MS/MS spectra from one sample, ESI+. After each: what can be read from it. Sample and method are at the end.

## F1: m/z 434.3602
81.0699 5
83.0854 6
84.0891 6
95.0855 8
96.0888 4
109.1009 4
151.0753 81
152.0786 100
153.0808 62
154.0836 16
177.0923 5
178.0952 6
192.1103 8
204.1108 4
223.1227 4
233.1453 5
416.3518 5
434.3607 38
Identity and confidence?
Fragments with one fitting formula: 95.0855 C7H11+, 83.0854 C6H11+, 81.0699 C6H9+. No confident formula. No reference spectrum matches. Retention 9.7 min.

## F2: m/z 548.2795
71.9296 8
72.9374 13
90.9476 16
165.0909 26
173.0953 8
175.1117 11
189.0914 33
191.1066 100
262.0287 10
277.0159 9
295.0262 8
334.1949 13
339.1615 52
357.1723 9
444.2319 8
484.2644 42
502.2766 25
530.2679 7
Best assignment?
Precursor loses CH2O2 + H2O to 484.2644. No confident formula. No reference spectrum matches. Retention 9.7 min.

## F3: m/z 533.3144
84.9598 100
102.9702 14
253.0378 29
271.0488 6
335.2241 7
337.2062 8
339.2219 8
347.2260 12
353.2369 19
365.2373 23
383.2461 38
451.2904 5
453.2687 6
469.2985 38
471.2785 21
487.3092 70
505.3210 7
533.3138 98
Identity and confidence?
Precursor loses CH2O2 to 487.3092, CH2O2 + H2O to 469.2985. No confident formula. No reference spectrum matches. Retention 9.7 min.

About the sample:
Listed for the study as a whole: Homo sapiens, Solanum lycopersicum
Acquired on: Q Exactive
Preparation in this study: Extraction in 70/30 MeOH/water, Oasis HLB SPE, resuspended with amitriptyline internal standard. UHPLC Kinetex C18 or C18 polar column, water/acetonitrile with formic acid, Q Exactive positive mode, data-dependent MS2.
Material: mixture of extracts
Extract: 70/30 methanol/water, SPE
Group: mixture percent fecal 1_fecal 2_tomato_serum: 0_75_0_25
Method: C18-polar chromatography, positive mode, Q Exactive
Title: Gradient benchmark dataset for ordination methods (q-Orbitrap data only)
Tags: non-targeted LC-MS/MS, metabolomics, Benchmarking dataset, Gradient benchmarking dataset
Accession: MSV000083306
